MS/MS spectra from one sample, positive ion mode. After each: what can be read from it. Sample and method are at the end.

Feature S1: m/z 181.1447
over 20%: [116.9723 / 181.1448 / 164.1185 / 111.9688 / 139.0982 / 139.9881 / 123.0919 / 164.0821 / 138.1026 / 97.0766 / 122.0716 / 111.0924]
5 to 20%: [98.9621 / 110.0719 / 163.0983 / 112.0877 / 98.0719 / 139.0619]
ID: Tentative composition C9H17N4+. Estimated probability 0.88. RT 11.9 min.
Peak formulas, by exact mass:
- 97.0766 C5H9N2+
- 98.0719 C4H8N3+
- 110.0719 C5H8N3+
- 111.0924 C6H11N2+
- 112.0877 C5H10N3+
- 122.0716 C6H8N3+
- 123.0919 C7H11N2+
- 138.1026 C7H12N3+
- 139.0982 C6H11N4+
- 164.1185 C9H14N3+
- 181.1448 precursor

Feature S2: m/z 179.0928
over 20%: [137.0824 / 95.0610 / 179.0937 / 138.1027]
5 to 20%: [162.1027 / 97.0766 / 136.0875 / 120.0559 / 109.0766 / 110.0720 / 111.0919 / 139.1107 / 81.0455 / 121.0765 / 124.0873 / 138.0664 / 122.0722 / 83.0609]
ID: C8H11N4O+; most likely C8H10N4O as [M+H]+. No structure assigned. Estimated probability 0.81. RT 11.9 min.
Peak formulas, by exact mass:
- 81.0455 C4H5N2+
- 83.0609 C4H7N2+
- 95.0610 C5H7N2+
- 97.0766 C5H9N2+
- 109.0766 C6H9N2+
- 110.0720 C5H8N3+
- 111.0919 C6H11N2+
- 120.0559 C6H6N3+
- 121.0765 C7H9N2+
- 122.0722 C6H8N3+
- 124.0873 C6H10N3+
- 136.0875 C7H10N3+
- 137.0824 C6H9N4+
- 138.0664 C6H8N3O+
- 179.0937 precursor

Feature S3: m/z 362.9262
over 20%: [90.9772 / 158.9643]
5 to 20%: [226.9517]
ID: Likely salt cluster ion: C5H5O10Na6+. Estimated probability 0.94. RT 10.1 min.

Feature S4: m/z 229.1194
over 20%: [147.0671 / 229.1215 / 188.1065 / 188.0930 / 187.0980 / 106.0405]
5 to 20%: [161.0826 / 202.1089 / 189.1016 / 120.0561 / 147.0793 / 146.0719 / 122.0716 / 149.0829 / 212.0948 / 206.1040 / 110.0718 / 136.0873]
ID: Tentative composition C11H13N6+. Estimated probability 0.57. RT 11.8 min.
Peak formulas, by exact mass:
- 106.0405 C5H4N3+
- 110.0718 C5H8N3+
- 120.0561 C6H6N3+
- 122.0716 C6H8N3+
- 136.0873 C7H10N3+
- 146.0719 C8H8N3+
- 147.0671 C7H7N4+
- 147.0793 C8H9N3+•
- 149.0829 C7H9N4+
- 161.0826 C8H9N4+
- 187.0980 C10H11N4+
- 188.0930 C9H10N5+
- 188.1065 C10H12N4+•
- 189.1016 C9H11N5+•
- 202.1089 C10H12N5+
- 212.0948 C11H10N5+
- 229.1215 precursor

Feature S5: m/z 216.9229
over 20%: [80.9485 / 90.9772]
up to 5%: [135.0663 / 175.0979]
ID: Reads as inorganic or metal-containing ion. Estimated probability 0.80. RT 10.1 min.

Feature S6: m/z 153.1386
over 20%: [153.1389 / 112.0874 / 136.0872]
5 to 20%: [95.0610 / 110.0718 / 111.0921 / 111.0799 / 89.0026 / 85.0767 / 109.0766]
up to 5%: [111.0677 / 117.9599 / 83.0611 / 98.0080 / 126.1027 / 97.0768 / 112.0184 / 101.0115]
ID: Tentative composition C9H17N2+. This spectrum alone may not be enough to confirm it. RT 12.4 min.

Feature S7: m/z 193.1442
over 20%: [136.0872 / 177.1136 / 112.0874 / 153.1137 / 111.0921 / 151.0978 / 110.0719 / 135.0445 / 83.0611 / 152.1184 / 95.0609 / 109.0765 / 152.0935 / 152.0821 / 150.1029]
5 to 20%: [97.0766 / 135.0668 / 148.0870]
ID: Tentative composition C10H17N4+. Estimated probability 0.81. RT 11.9 min.
Peak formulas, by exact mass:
- 83.0611 C4H7N2+
- 95.0609 C5H7N2+
- 97.0766 C5H9N2+
- 109.0765 C6H9N2+
- 110.0719 C5H8N3+
- 111.0921 C6H11N2+
- 112.0874 C5H10N3+
- 135.0668 C6H7N4+
- 136.0872 C7H10N3+
- 148.0870 C8H10N3+
- 150.1029 C8H12N3+
- 151.0978 C7H11N4+
- 152.1184 C8H14N3+
- 153.1137 C7H13N4+

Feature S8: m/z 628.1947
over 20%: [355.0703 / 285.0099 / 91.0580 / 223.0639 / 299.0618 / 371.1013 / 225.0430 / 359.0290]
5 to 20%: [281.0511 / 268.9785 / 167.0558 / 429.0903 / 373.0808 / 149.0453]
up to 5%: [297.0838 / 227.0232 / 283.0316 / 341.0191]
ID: Reads as siloxane background ion. Estimated probability 0.95. RT 10.0 min.

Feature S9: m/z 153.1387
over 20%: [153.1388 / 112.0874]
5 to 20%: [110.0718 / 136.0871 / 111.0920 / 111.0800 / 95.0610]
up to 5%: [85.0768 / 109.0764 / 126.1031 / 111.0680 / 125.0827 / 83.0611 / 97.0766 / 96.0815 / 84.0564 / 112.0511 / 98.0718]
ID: Ion formula C9H17N2+; adduct and structure open. A better scan would help confirm this. RT 10.4 min.

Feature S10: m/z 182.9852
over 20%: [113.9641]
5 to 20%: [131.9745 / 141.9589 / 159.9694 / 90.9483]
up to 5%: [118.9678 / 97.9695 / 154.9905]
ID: Reads as inorganic or metal-containing ion. Estimated probability 0.80. RT 11.6 min.

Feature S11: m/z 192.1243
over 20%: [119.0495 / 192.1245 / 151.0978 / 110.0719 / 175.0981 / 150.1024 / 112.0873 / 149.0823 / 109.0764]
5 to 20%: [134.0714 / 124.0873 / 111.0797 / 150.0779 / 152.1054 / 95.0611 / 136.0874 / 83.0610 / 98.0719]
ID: Tentative composition C9H14N5+. Estimated probability 0.55. RT 12.4 min.
Peak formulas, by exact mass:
- 83.0610 C4H7N2+
- 95.0611 C5H7N2+
- 98.0719 C4H8N3+
- 109.0764 C6H9N2+
- 110.0719 C5H8N3+
- 112.0873 C5H10N3+
- 124.0873 C6H10N3+
- 134.0714 C7H8N3+
- 136.0874 C7H10N3+
- 149.0823 C7H9N4+
- 150.0779 C6H8N5+
- 150.1024 C8H12N3+
- 151.0978 C7H11N4+
- 175.0981 C9H11N4+
- 192.1245 precursor

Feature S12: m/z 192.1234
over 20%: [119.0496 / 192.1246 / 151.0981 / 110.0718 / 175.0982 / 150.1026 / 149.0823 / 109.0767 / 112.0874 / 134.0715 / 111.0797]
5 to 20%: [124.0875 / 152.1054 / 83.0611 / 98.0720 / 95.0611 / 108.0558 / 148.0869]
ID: Ion formula C9H14N5+; adduct and structure open. Estimated probability 1.00. RT 11.6 min.
Peak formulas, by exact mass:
- 83.0611 C4H7N2+
- 95.0611 C5H7N2+
- 98.0720 C4H8N3+
- 108.0558 C5H6N3+
- 109.0767 C6H9N2+
- 110.0718 C5H8N3+
- 112.0874 C5H10N3+
- 124.0875 C6H10N3+
- 134.0715 C7H8N3+
- 148.0869 C8H10N3+
- 149.0823 C7H9N4+
- 150.1026 C8H12N3+
- 151.0981 C7H11N4+
- 152.1054 C7H12N4+•
- 175.0982 C9H11N4+
- 192.1246 precursor

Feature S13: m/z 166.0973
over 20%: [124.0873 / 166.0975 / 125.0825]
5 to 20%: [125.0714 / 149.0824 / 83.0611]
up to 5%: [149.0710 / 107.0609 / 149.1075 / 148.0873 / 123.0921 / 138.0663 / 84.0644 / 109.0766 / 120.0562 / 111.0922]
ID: C8H12N3O+; most likely C8H11N3O as [M+H]+. No structure assigned. Estimated probability 0.88. RT 12.4 min.
Possible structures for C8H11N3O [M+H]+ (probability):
- N-(2,5-dimethylpyrimidin-4-yl)acetamide, CC(=O)Nc1nc(C)ncc1C (in silico): 9%
- CC(=O)Nc1cnc(C)nc1C (in silico): 4%
- CC(=O)Nc1nc(C)cnc1C (in silico): 4%
- something else: 83%
Peak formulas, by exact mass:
- 83.0611 C4H7N2+
- 107.0609 C6H7N2+
- 124.0873 C6H10N3+
- 125.0714 C6H9N2O+
- 149.0710 C8H9N2O+
- 166.0975 precursor

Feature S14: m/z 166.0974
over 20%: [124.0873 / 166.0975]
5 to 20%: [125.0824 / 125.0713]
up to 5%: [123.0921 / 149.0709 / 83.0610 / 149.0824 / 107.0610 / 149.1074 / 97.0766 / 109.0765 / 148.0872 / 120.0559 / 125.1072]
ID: C8H12N3O+; most likely C8H11N3O as [M+H]+. No structure assigned. Estimated probability 0.87. RT 11.7 min.
Possible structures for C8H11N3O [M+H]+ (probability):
- N-(2,5-dimethylpyrimidin-4-yl)acetamide, CC(=O)Nc1nc(C)ncc1C (in silico): 9%
- CC(=O)Nc1cnc(C)nc1C (in silico): 4%
- CC(=O)Nc1nc(C)cnc1C (in silico): 4%
- something else: 83%
Peak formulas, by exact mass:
- 124.0873 C6H10N3+
- 125.0713 C6H9N2O+
- 166.0975 precursor

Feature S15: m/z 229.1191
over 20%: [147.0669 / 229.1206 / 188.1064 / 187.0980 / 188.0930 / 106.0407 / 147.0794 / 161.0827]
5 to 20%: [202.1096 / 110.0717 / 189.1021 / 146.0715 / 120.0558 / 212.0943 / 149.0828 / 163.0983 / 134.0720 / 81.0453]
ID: Tentative composition C11H13N6+. Estimated probability 0.57. RT 12.4 min.
Peak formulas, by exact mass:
- 81.0453 C4H5N2+
- 106.0407 C5H4N3+
- 110.0717 C5H8N3+
- 120.0558 C6H6N3+
- 134.0720 C7H8N3+
- 146.0715 C8H8N3+
- 147.0669 C7H7N4+
- 147.0794 C8H9N3+•
- 149.0828 C7H9N4+
- 161.0827 C8H9N4+
- 163.0983 C8H11N4+
- 187.0980 C10H11N4+
- 188.0930 C9H10N5+
- 188.1064 C10H12N4+•
- 202.1096 C10H12N5+
- 212.0943 C11H10N5+
- 229.1206 precursor

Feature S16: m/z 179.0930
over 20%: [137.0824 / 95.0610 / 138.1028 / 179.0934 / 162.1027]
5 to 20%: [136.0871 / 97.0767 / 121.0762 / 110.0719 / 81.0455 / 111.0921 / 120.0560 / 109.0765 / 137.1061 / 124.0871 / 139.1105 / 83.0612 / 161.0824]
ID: C8H11N4O+; most likely C8H10N4O as [M+H]+. No structure assigned. Estimated probability 0.80. RT 11.6 min.
Peak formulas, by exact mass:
- 81.0455 C4H5N2+
- 83.0612 C4H7N2+
- 95.0610 C5H7N2+
- 97.0767 C5H9N2+
- 109.0765 C6H9N2+
- 110.0719 C5H8N3+
- 111.0921 C6H11N2+
- 120.0560 C6H6N3+
- 121.0762 C7H9N2+
- 124.0871 C6H10N3+
- 136.0871 C7H10N3+
- 137.0824 C6H9N4+
- 161.0824 C8H9N4+
- 179.0934 precursor

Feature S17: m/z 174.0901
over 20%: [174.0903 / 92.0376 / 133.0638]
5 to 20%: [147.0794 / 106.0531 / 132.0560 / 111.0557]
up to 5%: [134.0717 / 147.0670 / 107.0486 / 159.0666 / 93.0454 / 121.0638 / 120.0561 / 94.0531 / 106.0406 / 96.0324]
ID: Neutral losses: HCN to 147.0794. No confident formula. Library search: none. RT 11.2 min.

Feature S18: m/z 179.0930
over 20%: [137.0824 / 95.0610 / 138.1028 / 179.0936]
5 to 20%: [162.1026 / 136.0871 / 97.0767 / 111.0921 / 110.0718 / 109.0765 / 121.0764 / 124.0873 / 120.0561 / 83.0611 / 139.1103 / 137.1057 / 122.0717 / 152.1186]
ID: C8H11N4O+; most likely C8H10N4O as [M+H]+. No structure assigned. Estimated probability 0.81. RT 11.1 min.
Peak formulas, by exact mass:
- 83.0611 C4H7N2+
- 95.0610 C5H7N2+
- 97.0767 C5H9N2+
- 109.0765 C6H9N2+
- 110.0718 C5H8N3+
- 111.0921 C6H11N2+
- 120.0561 C6H6N3+
- 121.0764 C7H9N2+
- 122.0717 C6H8N3+
- 124.0873 C6H10N3+
- 136.0871 C7H10N3+
- 137.0824 C6H9N4+
- 179.0936 precursor

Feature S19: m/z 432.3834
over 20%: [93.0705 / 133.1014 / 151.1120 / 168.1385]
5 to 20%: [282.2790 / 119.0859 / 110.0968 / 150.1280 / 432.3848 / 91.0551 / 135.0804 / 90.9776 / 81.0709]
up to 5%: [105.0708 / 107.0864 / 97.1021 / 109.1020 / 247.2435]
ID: Ion formula C28H50NO2+; adduct and structure open. A better scan would help confirm this. Estimated probability 0.95. RT 10.0 min.
Peak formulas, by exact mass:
- 81.0709 C6H9+
- 91.0551 C7H7+
- 93.0705 C7H9+
- 97.1021 C7H13+
- 105.0708 C8H9+
- 107.0864 C8H11+
- 110.0968 C7H12N+
- 119.0859 C9H11+
- 133.1014 C10H13+
- 135.0804 C9H11O+
- 150.1280 C10H16N+
- 151.1120 C10H15O+
- 168.1385 C10H18NO+
- 282.2790 C18H36NO+
- 432.3848 precursor

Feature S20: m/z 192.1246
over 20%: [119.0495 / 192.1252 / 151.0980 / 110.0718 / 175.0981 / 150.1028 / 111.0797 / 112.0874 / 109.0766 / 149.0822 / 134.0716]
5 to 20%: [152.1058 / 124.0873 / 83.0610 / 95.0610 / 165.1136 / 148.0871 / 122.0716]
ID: Ion formula C9H14N5+; adduct and structure open. Estimated probability 1.00. RT 11.1 min.
Peak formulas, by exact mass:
- 83.0610 C4H7N2+
- 95.0610 C5H7N2+
- 109.0766 C6H9N2+
- 110.0718 C5H8N3+
- 112.0874 C5H10N3+
- 122.0716 C6H8N3+
- 124.0873 C6H10N3+
- 134.0716 C7H8N3+
- 148.0871 C8H10N3+
- 149.0822 C7H9N4+
- 150.1028 C8H12N3+
- 151.0980 C7H11N4+
- 152.1058 C7H12N4+•
- 165.1136 C8H13N4+
- 175.0981 C9H11N4+
- 192.1252 precursor

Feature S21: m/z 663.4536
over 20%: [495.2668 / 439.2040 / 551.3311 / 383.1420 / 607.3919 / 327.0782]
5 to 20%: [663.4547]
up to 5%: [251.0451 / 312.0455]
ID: [M+H]+ of C42H63O4P, probably Tris(2,4-di-tert-butylphenyl)phosphate, CC(C)(C)c1ccc(OP(=O)(Oc2ccc(C(C)(C)C)cc2C(C)(C)C)Oc2ccc(C(C)(C)C)cc2C(C)(C)C)c(C(C)(C)C)c1. Likely class: Organic phosphoric acids and derivatives. Estimated probability 0.77. RT 10.2 min.
Possible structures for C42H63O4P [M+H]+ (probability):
- Tris(2,4-di-tert-butylphenyl)phosphate, CC(C)(C)c1ccc(OP(=O)(Oc2ccc(C(C)(C)C)cc2C(C)(C)C)Oc2ccc(C(C)(C)C)cc2C(C)(C)C)c(C(C)(C)C)c1: 77%
- tris(3,5-ditert-butylphenyl) phosphate, CC(C)(C)c1cc(OP(=O)(Oc2cc(C(C)(C)C)cc(C(C)(C)C)c2)Oc2cc(C(C)(C)C)cc(C(C)(C)C)c2)cc(C(C)(C)C)c1: 4%
- something else: 19%
Peak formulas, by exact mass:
- 327.0782 C18H16O4P+
- 383.1420 C22H24O4P+
- 439.2040 C26H32O4P+
- 495.2668 C30H40O4P+
- 551.3311 C34H48O4P+
- 607.3919 C38H56O4P+
- 663.4547 precursor

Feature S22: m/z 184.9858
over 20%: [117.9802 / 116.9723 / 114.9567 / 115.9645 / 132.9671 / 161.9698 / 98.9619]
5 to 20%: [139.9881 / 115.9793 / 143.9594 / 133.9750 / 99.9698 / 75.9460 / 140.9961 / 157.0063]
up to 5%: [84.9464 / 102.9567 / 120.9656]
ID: Reads as inorganic or metal-containing ion. Estimated probability 0.80. RT 11.4 min.

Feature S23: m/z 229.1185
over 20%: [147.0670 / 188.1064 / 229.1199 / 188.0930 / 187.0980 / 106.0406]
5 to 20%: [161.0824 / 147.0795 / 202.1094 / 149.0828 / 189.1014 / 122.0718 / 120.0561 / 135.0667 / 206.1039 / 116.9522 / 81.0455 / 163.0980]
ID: Tentative composition C11H13N6+. Estimated probability 0.57. RT 11.3 min.
Peak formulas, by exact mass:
- 81.0455 C4H5N2+
- 106.0406 C5H4N3+
- 120.0561 C6H6N3+
- 122.0718 C6H8N3+
- 135.0667 C6H7N4+
- 147.0670 C7H7N4+
- 147.0795 C8H9N3+•
- 149.0828 C7H9N4+
- 161.0824 C8H9N4+
- 163.0980 C8H11N4+
- 187.0980 C10H11N4+
- 188.0930 C9H10N5+
- 188.1064 C10H12N4+•
- 202.1094 C10H12N5+
- 229.1199 precursor

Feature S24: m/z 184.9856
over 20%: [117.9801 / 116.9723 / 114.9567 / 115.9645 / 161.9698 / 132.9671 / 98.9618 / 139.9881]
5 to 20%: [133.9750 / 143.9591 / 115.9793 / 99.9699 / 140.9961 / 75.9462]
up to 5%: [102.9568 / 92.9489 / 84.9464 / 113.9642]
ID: Reads as inorganic or metal-containing ion. Estimated probability 0.80. RT 11.8 min.

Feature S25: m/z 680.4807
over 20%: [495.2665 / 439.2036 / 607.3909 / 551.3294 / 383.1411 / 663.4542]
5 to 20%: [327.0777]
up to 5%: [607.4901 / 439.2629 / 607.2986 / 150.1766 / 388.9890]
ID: [M+NH4]+ of C42H63O4P, probably Tris(2,4-di-tert-butylphenyl)phosphate, CC(C)(C)c1ccc(OP(=O)(Oc2ccc(C(C)(C)C)cc2C(C)(C)C)Oc2ccc(C(C)(C)C)cc2C(C)(C)C)c(C(C)(C)C)c1. Likely class: Organic phosphoric acids and derivatives. Estimated probability 0.84. RT 10.2 min.
Possible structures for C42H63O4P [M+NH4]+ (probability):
- Tris(2,4-di-tert-butylphenyl)phosphate, CC(C)(C)c1ccc(OP(=O)(Oc2ccc(C(C)(C)C)cc2C(C)(C)C)Oc2ccc(C(C)(C)C)cc2C(C)(C)C)c(C(C)(C)C)c1: 84%
- something else: 16%
Peak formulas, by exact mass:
- 327.0777 C18H16O4P+
- 383.1411 C22H24O4P+
- 439.2036 C26H32O4P+
- 495.2665 C30H40O4P+
- 551.3294 C34H48O4P+
- 607.3909 C38H56O4P+
- 663.4542 C42H64O4P+

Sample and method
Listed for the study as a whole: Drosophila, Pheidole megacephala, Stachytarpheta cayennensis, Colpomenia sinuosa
MS platform: Q Exactive
Run details: method: C18 reverse phase, positive mode, Q Exactive; extract: methanol (100%); material: seawater dissolved organic matter; latitude and longitude as deposited: 21.62 N, 158.01 W
Data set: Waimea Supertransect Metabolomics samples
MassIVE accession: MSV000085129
